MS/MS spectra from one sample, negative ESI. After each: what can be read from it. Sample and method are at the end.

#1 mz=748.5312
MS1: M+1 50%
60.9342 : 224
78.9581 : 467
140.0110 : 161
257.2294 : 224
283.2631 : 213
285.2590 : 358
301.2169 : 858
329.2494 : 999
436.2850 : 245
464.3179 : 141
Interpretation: The ion is C43H75NO7P-. A better scan would help confirm this. Observed at 645 s.

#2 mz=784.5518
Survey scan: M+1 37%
60.9302 : 41
78.9578 : 52
255.2333 : 475 = C16H31O2-
301.7042 : 44
349.2755 : 999 = C22H37O3-
Interpretation: A weak lead: PE 38:3;O, C43H80NO9P, [M-H]-. Estimated probability 0.54. Observed at 645 s.

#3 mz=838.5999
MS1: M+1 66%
60.9327 : 49
78.9582 : 53
168.0423 : 43
281.2491 : 999 = C18H33O2-
349.2758 : 357 = C22H37O3-
702.1794 : 40
Interpretation: C47H85NO9P-; most likely C46H84NO7P as [M+HCOO]-. No structure assigned. Class: Glycerophospholipids. A better scan would help confirm this. Estimated probability 0.85. Observed at 636 s.

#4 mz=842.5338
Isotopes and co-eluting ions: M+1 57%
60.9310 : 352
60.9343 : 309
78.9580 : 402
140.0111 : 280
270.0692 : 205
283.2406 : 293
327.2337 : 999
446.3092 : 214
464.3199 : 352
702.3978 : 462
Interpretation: The ion is C46H78NNaO9P-. Another ion of the same compound would help confirm this. Observed at 659 s.

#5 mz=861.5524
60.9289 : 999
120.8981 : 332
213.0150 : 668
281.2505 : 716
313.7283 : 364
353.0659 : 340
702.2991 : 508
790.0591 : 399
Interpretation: Ion formula probably C45H82O13P-. A better scan would help confirm this. Much of the strong signal is not assigned to this ion. The spectrum may be mixed. Observed at 606 s.

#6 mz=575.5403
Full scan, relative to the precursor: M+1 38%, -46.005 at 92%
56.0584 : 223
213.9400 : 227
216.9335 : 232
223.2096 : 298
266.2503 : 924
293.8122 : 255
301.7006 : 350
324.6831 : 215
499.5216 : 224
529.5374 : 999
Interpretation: Reads as inorganic or metal-containing ion. Estimated probability 0.65. Observed at 612 s.

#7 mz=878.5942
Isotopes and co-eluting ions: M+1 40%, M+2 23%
78.9580 : 274
152.9944 : 246
255.2336 : 951 = C16H31O2-
281.2487 : 999 = C18H33O2-
301.2189 : 350 = C20H29O2-
301.7106 : 276
309.2807 : 458 = C20H37O2-
327.2352 : 243 = C22H31O2-
329.2516 : 303
701.2599 : 231
Interpretation: C49H85NO10P-; most likely C48H84NO8P as [M+HCOO]-. No structure assigned. Class: Glycerophospholipids. Estimated probability 0.74. Observed at 607 s.

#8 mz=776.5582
59.0128 : 129
60.9371 : 147
78.9580 : 279
140.0112 : 152 = C6H4O4-•
253.2175 : 954 = C16H29O2-
255.2333 : 635 = C16H31O2-
269.2492 : 999 = C17H33O2-
283.2434 : 613 = C21H31-
327.2332 : 992
466.3262 : 218
Interpretation: Ion formula probably C45H79NO7P-. Estimated probability 0.69. The spectrum may be mixed. Observed at 609 s.

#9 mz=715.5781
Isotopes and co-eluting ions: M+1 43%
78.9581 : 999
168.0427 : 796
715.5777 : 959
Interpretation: Ion formula probably C40H80N2O6P-. Another ion of the same compound would help confirm this. Observed at 647 s.

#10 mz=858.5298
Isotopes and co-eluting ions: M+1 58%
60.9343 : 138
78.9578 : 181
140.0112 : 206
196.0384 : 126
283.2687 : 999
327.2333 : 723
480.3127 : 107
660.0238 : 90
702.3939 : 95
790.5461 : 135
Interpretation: Ion formula probably C46H78NNaO10P-. Another ion of the same compound would help confirm this. Observed at 636 s.

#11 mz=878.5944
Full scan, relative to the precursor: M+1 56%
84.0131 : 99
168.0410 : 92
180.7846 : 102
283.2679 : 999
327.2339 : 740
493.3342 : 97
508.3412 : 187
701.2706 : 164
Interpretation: Ion formula probably C49H85NO10P-. Another ion of the same compound would help confirm this. Much of the strong signal is not assigned to this ion. Observed at 629 s.

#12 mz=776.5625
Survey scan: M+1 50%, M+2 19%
59.0130 : 173
60.9346 : 206
78.9580 : 288
140.0109 : 244
229.1958 : 169
283.2438 : 501 = C21H31-
327.2336 : 999 = C22H31O2-
448.3194 : 192
466.3304 : 508 = C23H49NO6P-
736.2253 : 81
Interpretation: C45H79NO7P-; most likely C45H80NO7P as [M-H]-. No structure assigned. Class: Glycerophospholipids. A better scan would help confirm this. Estimated probability 0.89. Observed at 668 s.

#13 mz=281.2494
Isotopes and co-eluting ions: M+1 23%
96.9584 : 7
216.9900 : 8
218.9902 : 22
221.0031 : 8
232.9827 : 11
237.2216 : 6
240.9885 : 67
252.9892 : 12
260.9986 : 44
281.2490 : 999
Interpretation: Ion formula probably C18H33O2-. Possibly formed in the source. Observed at 643 s.

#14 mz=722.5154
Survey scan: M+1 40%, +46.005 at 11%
59.0127 : 41
60.9345 : 46
78.9581 : 302
140.0116 : 69 = C2H7NO4P-
168.0422 : 131
196.0388 : 63 = C5H11NO5P-
259.2428 : 114
303.2333 : 999 = C20H31O2-
418.2757 : 58 = C21H41NO5P-
436.2858 : 141 = C21H43NO6P-
Interpretation: A weak lead: PE 36:3, C41H76NO8P, [M-H-H2O]-. Another ion of the same compound would help confirm this. Estimated probability 0.58. Observed at 628 s.

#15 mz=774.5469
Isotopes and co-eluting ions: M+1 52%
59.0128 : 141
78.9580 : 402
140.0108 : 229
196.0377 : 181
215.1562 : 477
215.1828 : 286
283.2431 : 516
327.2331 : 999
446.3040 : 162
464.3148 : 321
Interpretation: C45H77NO7P-; most likely C45H78NO7P as [M-H]-. No structure assigned. Observed at 657 s.

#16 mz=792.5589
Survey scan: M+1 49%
60.9326 : 73
78.9580 : 156
168.0426 : 137 = C8H8O4-•
224.0694 : 73 = C7H15NO5P-
255.2334 : 999 = C16H31O2-
257.2285 : 135 = C19H29-
279.2350 : 160 = C18H31O2-
283.2647 : 586 = C18H35O2-
301.2180 : 484 = C20H29O2-
329.2492 : 163 = C22H33O2-
Interpretation: C45H79NO8P-; most likely C45H80NO8P as [M-H]-. No structure assigned. Estimated probability 0.82. Observed at 607 s.

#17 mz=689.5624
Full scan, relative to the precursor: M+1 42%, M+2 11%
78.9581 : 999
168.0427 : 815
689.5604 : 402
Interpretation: Ion formula probably C38H78N2O6P-. Observed at 615 s.

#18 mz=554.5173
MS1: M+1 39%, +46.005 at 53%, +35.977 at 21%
215.2428 : 720
225.2219 : 150
254.2490 : 397
255.2330 : 792
267.2336 : 788 = C17H31O2-
280.2657 : 305 = C18H34NO-
296.2598 : 538 = C18H34NO2-
298.2756 : 999 = C18H36NO2-
310.2753 : 665 = C19H36NO2-
554.5201 : 411 = precursor
Interpretation: A weak lead: Cer 34:0;O3, C34H69NO4, [M-H]-. Estimated probability 0.59. Observed at 616 s.

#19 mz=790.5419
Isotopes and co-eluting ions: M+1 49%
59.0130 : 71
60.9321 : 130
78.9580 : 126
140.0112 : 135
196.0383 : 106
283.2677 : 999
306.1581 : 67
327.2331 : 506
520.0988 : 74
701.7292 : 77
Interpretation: Ion formula probably C45H77NO8P-. A better scan would help confirm this. Much of the strong signal is not assigned to this ion. Observed at 643 s.

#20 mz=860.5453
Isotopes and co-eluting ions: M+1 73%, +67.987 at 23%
60.8896 : 204
62.0622 : 77 = C2H8NO-
78.9582 : 108
140.0108 : 89
215.1628 : 999
257.8634 : 77
283.2648 : 791 = C18H35O2-
285.2586 : 180
329.2492 : 685 = C22H33O2-
761.8226 : 75
Interpretation: The ion is C46H80NNaO10P-. Class: Glycerophospholipids. Another ion of the same compound would help confirm this. Estimated probability 0.93. Observed at 668 s.

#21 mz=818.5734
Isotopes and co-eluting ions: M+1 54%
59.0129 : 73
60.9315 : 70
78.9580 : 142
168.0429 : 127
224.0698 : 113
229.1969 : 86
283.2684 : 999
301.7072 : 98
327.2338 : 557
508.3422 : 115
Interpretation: The ion is C47H81NO8P-. Observed at 628 s.

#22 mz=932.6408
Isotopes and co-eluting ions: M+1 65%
78.9581 : 349
100.9333 : 365
178.8370 : 389
235.2299 : 388
267.0672 : 362 = C16H11O4-
327.2339 : 939 = C22H31O2-
337.3123 : 999 = C22H41O2-
613.1237 : 342
702.0825 : 432
Interpretation: Probably PC 44:7, C52H90NO8P, as [M+HCOO]-. Estimated probability 0.72. Observed at 667 s.

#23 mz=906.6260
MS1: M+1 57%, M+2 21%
179.9297 : 235
188.0853 : 234
283.2658 : 298 = C18H35O2-
285.2619 : 259
309.2821 : 999 = C20H37O2-
329.2510 : 799 = C22H33O2-
Interpretation: [M+HCOO]- of PC 42:6, C50H88NO8P. A better scan would help confirm this. Estimated probability 0.90. Observed at 655 s.

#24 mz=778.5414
60.9341 : 91
78.9580 : 71
140.0112 : 46
162.8386 : 126
196.0378 : 43
255.2332 : 999 = C16H31O2-
269.2491 : 486 = C17H33O2-
285.2601 : 84 = C21H33-
329.2491 : 344 = C22H33O2-
466.2950 : 44 = C22H45NO7P-
Interpretation: C44H77NO8P-; most likely C44H78NO8P as [M-H]-. No structure assigned. Estimated probability 0.96. The spectrum may be mixed. Observed at 648 s.
Possible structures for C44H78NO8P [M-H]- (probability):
PE-NMe(16:0/22:5(4Z,7Z,10Z,13Z,16Z)), CCCCCC=CCC=CCC=CCC=CCC=CCCC(=O)OC(COC(=O)CCCCCCCCCCCCCCC)COP(=O)(O)OCCNC (0.11)
PE-NMe(22:5(4Z,7Z,10Z,13Z,16Z)/16:0), CCCCCC=CCC=CCC=CCC=CCC=CCCC(=O)OCC(COP(=O)(O)OCCNC)OC(=O)CCCCCCCCCCCCCCC (0.07)
other (0.82)

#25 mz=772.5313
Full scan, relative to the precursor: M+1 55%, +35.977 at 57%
59.0128 : 86
60.8858 : 149
60.8888 : 71
78.9579 : 116
140.0113 : 90
196.0382 : 81 = C5H11NO5P-
215.1691 : 999 = C15H21N-•
283.2441 : 247 = C21H31-
327.2334 : 363 = C22H31O2-
652.3456 : 70
Interpretation: C45H75NO7P-; most likely C45H76NO7P as [M-H]-. No structure assigned. Class: Glycerophospholipids. A better scan would help confirm this. Estimated probability 0.93. Observed at 621 s.

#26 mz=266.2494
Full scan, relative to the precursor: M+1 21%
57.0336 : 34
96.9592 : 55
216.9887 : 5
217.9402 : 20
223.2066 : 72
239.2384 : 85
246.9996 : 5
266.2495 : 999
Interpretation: Ion formula probably C17H32NO-. Observed at 617 s.

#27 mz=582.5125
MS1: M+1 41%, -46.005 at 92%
174.1141 : 536 = C8H16NO3-
280.2663 : 999 = C18H34NO-
325.0520 : 618
341.8297 : 608
536.5054 : 779 = C34H66NO3- (loss of CH2O2)
Interpretation: Ion formula probably C35H68NO5-. Estimated probability 0.53. Observed at 644 s.

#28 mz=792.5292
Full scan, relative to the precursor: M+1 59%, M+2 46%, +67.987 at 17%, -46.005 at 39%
60.9291 : 75
78.9582 : 76
168.0432 : 68
255.2332 : 899 = C16H31O2-
279.2334 : 999 = C18H31O2-
281.2507 : 158 = C18H33O2-
303.2345 : 143 = C20H31O2-
562.9812 : 42
702.2325 : 69
742.5395 : 72 = C41H77NO8P- (loss of CH3Cl)
Interpretation: Ion formula probably C42H80ClNO8P-. Estimated probability 0.65. Observed at 600 s.

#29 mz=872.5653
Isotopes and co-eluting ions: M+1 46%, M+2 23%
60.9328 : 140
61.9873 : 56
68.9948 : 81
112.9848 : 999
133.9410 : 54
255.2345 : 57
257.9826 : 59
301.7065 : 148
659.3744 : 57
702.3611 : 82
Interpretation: The ion is C44H84NNaO12P-. Another ion of the same compound would help confirm this. Observed at 641 s.

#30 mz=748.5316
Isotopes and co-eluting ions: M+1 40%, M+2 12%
59.0128 : 177
60.9329 : 301
78.9582 : 512
140.0118 : 216 = C2H7NO4P-
152.9955 : 291 = C3H6O5P-
283.2441 : 506 = C21H31-
283.2712 : 207
284.2692 : 283
327.2343 : 999 = C22H31O2-
438.3022 : 510
Interpretation: C43H75NO7P-; most likely C43H76NO7P as [M-H]-. No structure assigned. Class: Glycerophospholipids. A better scan would help confirm this. Estimated probability 0.93. Observed at 624 s.

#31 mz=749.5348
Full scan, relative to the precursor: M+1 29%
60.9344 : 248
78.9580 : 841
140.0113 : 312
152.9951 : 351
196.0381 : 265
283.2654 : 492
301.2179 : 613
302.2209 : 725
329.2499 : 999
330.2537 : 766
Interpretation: Ion formula probably C43H75NO7P-. What was isolated is the M+1 isotope of that ion. Observed at 645 s.

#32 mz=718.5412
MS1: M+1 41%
255.2333 : 999 = C16H31O2-
Interpretation: Probably PE 34:0, C39H78NO8P, as [M-H]-. Estimated probability 0.89. Observed at 643 s.

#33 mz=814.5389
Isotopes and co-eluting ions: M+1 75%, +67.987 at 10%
78.9580 : 224
140.0111 : 180 = C6H4O4-•
265.2173 : 188
277.2181 : 174 = C18H29O2-
281.2501 : 330 = C18H33O2-
283.2444 : 253 = C21H31-
305.2491 : 357 = C20H33O2-
307.2652 : 999 = C20H35O2-
327.2335 : 527 = C22H31O2-
329.2499 : 285 = C22H33O2-
Interpretation: [M+Na-2H]- of C45H80NO8P; a weak lead is PE-NMe2(20:4(8Z,11Z,14Z,17Z)/18:1(11Z)), CCC=CCC=CCC=CCC=CCCCCCCC(=O)OCC(COP(=O)(O)OCCN(C)C)OC(=O)CCCCCCCCCC=CCCCCCC or something close to it. Class: Glycerophospholipids. Another ion of the same compound would help confirm this. Estimated probability 0.52. Observed at 596 s.

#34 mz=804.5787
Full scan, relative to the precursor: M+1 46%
60.9321 : 57
60.9351 : 56
255.2334 : 450 = C16H31O2-
281.2492 : 999 = C18H33O2-
701.3643 : 57
744.5476 : 41
Interpretation: Probably PC 34:1, C42H82NO8P, as [M+HCOO]-. Estimated probability 0.88. Observed at 644 s.

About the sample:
Organism: Danio rerio
Acquired on: Thermo Q Exactive HF-X Orbitrap
Sample metadata: method: reversed phase C18, positive/negative switching, lipidomics; time: 4 weeks; genotype: tango2 mutant; material: muscle; chromatography: Reversed phase; ACQUITY UPLC BEH C18 (100 x 2.1mm,1.7um)
Data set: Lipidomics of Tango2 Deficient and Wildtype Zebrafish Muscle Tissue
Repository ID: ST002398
